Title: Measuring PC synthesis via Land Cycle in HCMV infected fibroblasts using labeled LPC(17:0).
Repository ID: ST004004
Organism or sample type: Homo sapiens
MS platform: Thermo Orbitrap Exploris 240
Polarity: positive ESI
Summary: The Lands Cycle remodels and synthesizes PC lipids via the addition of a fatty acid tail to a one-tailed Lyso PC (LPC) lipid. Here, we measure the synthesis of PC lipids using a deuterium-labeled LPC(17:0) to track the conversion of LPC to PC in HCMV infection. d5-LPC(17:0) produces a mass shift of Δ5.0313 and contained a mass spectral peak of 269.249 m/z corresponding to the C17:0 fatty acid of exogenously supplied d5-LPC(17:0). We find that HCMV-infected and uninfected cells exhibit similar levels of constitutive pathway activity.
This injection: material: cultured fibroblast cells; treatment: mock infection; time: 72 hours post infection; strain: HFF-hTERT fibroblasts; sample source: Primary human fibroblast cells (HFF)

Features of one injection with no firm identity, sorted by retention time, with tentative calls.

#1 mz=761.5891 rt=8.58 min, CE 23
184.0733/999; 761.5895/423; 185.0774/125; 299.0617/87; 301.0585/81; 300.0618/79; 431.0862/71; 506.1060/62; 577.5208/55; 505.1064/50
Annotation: Lipid PC 34:1 (C42H82NO8P, [M+H]+); chains and positions are not fixed. The selected precursor is its M+1 isotope peak. The spectrum may be mixed.

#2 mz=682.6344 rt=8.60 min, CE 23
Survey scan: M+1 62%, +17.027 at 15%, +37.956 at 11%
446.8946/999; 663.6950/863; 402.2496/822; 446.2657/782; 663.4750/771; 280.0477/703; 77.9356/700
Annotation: The ion is C42H84NO5+. A better scan would help confirm this. Much of the strong signal is not assigned to this ion.

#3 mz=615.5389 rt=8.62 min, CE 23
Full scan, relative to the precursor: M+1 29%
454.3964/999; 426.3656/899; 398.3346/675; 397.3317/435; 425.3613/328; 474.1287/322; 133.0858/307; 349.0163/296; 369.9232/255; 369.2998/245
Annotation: The ion is C36H72NO6+. The selected precursor is its M+1 isotope peak.

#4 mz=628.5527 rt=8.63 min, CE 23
262.2528/999 "C18H32N+"; 264.2685/343 "C18H34N+"; 280.2633/178 "C18H34NO+"; 610.5916/171; 250.2529/74 "C17H32N+"; 598.5922/58; 282.2792/50 "C18H36NO+"
Annotation: The ion is C37H74NO6+. Likely class: Glycerolipids. A better scan would help confirm this. The spectrum may be mixed.

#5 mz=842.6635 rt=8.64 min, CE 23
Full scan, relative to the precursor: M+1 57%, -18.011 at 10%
184.0732/999 "C5H15NO4P+"; 842.6625/236 "C48H93NO8P+ precursor"
Annotation: Likely formula C48H92NO8P ([M+H]+, ion C48H93NO8P+). Likely class: Glycerophospholipids.

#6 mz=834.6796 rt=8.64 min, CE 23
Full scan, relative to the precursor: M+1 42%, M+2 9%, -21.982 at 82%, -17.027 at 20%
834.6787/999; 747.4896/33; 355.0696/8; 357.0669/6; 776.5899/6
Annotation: Ion formula probably C48H93NNaO8+. A better scan would help confirm this.

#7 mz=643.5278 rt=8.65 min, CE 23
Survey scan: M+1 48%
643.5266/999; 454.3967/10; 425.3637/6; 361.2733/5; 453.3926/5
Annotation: The ion is C39H72NaO5+. This ion alone may not settle the call.

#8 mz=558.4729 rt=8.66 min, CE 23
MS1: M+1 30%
397.3310/999 "C24H45O4+"; 369.2985/603; 500.4094/97; 89.0599/93; 240.0385/91; 339.1856/91; 529.8969/90; 117.0552/85 "C5H9O3+"; 135.9399/85
Annotation: Ion formula probably C32H64NO6+.

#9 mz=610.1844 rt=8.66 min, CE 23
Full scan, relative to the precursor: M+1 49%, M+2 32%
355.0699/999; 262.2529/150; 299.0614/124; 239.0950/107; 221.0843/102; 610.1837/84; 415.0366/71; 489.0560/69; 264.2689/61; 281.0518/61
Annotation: Likely siloxane background ion.

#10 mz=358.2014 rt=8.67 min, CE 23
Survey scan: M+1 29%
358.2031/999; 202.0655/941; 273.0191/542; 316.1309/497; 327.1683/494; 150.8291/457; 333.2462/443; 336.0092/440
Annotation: Ion formula probably C21H28NO4+. A better scan would help confirm this.

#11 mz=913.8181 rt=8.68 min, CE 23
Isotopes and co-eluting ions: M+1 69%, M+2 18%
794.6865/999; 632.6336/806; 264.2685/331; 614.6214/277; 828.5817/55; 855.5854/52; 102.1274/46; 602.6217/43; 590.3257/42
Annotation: Ion formula probably C54H109N2O8+.

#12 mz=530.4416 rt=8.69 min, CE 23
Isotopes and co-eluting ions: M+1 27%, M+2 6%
266.1751/999 "C15H24NO3+"; 369.3008/924 "C22H41O4+"; 381.7129/399; 61.0430/349; 261.8659/300; 190.0037/291
Annotation: Ion formula probably C30H60NO6+.

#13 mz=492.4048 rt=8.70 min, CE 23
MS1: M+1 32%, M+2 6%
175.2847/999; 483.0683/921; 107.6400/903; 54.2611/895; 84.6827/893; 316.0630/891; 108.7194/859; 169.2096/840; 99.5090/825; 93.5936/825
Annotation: Ion formula probably C30H54NO4+. A better scan would help confirm this. Much of the strong signal is not assigned to this ion.

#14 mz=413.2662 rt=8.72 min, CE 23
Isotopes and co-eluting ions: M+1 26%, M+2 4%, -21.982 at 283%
413.2660/999 "C24H38NaO4+ precursor"; 301.1408/93 "C16H22NaO4+"; 189.0152/15 "C8H6NaO4+"; 87.9386/11; 218.7951/9; 148.9930/9; 288.8888/9; 54.9083/8; 91.0300/8
Annotation: [M+Na]+ of C24H38O4; a weak lead is Dioctyl Phthalate, CCCCCCCCOC(=O)c1ccccc1C(=O)OCCCCCCCC or something close to it. Likely class: Benzene and substituted derivatives.
Structure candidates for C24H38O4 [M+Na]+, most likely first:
- Dioctyl Phthalate, CCCCCCCCOC(=O)c1ccccc1C(=O)OCCCCCCCC 61%
- Diisooctyl phthalate, CC(C)CCCCCOC(=O)c1ccccc1C(=O)OCCCCCC(C)C 7%
- CCCCCCC(C)OC(=O)c1ccccc1C(=O)OC(C)CCCCCC 3%
- other 29%

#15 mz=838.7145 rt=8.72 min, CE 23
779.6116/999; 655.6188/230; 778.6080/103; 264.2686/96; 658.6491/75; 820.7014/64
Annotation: The ion is C50H96NO8+. A better scan would help confirm this. Much of the strong signal is not assigned to this ion. The spectrum may be mixed.

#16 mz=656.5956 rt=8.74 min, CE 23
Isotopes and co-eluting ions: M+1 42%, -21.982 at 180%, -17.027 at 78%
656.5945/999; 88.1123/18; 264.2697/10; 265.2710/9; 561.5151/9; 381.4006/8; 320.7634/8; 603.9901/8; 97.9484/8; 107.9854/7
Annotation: The ion is C41H79NNaO3+. This ion alone may not settle the call.

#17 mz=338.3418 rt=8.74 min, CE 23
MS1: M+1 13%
338.3417/999 "C22H44NO+ precursor"; 321.3150/133 "C22H41O+ (loss of NH3)"; 303.3047/68 "C22H39+ (loss of H2O + NH3)"; 156.1377/18 "C9H18NO+"; 69.0698/17 "C5H9+"; 184.1703/16 "C11H22NO+"; 217.2538/16; 83.0856/16 "C6H11+"; 97.1011/15 "C7H13+"; 100.0762/15 "C5H10NO+"
Annotation: Likely the lipid FA 22:1 amide (C22H43NO, [M+H]+).

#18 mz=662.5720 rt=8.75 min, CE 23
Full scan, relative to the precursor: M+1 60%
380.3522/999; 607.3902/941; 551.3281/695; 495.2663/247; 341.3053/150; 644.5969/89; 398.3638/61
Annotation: The ion is C41H76NO5+. Much of the strong signal is not assigned to this ion.

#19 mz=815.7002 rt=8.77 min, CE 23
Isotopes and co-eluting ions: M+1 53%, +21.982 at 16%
184.0732/999 "C5H15NO4P+"
Annotation: Likely formula C47H95N2O6P ([M+H]+, ion C47H96N2O6P+). Likely class: Sphingolipids.

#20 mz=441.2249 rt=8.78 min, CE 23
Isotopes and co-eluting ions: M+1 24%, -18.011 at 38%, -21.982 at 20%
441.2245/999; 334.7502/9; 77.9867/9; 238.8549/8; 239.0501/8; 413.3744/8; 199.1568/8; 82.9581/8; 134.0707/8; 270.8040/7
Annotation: Ion formula probably C24H34NaO6+. This ion alone may not settle the call.

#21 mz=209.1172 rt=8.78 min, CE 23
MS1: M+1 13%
209.1173/999 "C12H17O3+ precursor"; 135.0804/802 "C9H11O+ (loss of C3H6O2)"
Annotation: Likely formula C12H16O3 ([M+H]+, ion C12H17O3+).

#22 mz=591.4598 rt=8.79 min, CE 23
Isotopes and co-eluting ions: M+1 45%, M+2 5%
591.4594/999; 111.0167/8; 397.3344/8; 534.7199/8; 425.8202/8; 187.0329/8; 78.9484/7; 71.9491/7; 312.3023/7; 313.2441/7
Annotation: Ion formula probably C34H64NaO6+. A better scan would help confirm this.

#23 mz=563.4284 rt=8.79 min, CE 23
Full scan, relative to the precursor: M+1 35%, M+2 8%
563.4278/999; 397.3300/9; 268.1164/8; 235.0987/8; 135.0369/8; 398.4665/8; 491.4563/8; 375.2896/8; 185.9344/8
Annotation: Ion formula probably C32H60NaO6+. A better scan would help confirm this.

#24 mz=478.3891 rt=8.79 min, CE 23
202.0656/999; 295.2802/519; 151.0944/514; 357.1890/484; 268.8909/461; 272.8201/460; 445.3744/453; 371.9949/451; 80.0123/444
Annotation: Ion formula probably C29H52NO4+. A better scan would help confirm this. Much of the strong signal is not assigned to this ion. The spectrum may be mixed.

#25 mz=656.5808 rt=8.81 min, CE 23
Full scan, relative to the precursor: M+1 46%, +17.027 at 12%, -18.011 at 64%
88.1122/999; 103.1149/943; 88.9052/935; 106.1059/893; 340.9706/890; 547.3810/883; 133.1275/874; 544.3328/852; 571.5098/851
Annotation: Ion formula probably C39H78NO6+. A better scan would help confirm this.

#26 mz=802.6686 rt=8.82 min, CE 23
661.6123/999 "C43H81O4+"; 184.0733/730 "C5H15NO4P+"; 802.6699/179 "C46H93NO7P+ precursor"; 662.6160/46
Annotation: Likely the lipid PC O-38:1 (C46H92NO7P, [M+H]+). A better scan would help confirm this. The spectrum may be mixed.

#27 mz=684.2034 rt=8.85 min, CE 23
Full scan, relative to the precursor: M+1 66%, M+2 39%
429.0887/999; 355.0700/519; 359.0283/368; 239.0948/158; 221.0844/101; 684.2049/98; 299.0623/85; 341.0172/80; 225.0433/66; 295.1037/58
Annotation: Likely siloxane background ion.

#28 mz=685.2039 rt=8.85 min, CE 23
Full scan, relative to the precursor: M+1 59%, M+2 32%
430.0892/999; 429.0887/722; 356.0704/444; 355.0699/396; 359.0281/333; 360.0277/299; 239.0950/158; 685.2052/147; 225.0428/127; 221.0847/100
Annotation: Likely siloxane background ion.

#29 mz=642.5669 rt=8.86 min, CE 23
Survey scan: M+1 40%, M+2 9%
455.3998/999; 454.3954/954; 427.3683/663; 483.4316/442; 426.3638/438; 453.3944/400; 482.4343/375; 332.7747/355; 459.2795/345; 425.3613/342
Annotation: The ion is C38H76NO6+. A better scan would help confirm this.

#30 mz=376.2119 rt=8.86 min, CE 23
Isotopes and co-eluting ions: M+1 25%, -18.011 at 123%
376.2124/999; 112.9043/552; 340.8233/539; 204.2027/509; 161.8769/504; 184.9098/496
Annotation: Ion formula probably C21H30NO5+. A better scan would help confirm this. Much of the strong signal is not assigned to this ion.

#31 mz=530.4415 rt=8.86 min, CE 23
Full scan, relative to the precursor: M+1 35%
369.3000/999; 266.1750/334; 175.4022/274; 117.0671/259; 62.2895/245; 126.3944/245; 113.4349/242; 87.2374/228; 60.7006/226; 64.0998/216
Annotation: Ion formula probably C30H60NO6+. Much of the strong signal is not assigned to this ion.

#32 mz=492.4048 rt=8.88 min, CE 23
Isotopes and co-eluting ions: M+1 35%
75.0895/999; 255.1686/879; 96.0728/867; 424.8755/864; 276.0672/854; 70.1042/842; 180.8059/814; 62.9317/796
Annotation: Ion formula probably C30H54NO4+. A better scan would help confirm this. Much of the strong signal is not assigned to this ion.

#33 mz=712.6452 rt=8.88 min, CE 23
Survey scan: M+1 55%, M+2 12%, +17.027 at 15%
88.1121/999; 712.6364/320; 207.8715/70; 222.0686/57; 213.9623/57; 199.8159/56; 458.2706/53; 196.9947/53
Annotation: Ion formula probably C43H86NO6+. A better scan would help confirm this.

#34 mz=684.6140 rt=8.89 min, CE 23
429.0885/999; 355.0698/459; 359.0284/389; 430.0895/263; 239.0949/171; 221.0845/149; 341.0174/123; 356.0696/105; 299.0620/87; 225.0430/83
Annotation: Likely siloxane background ion. The spectrum may be mixed.
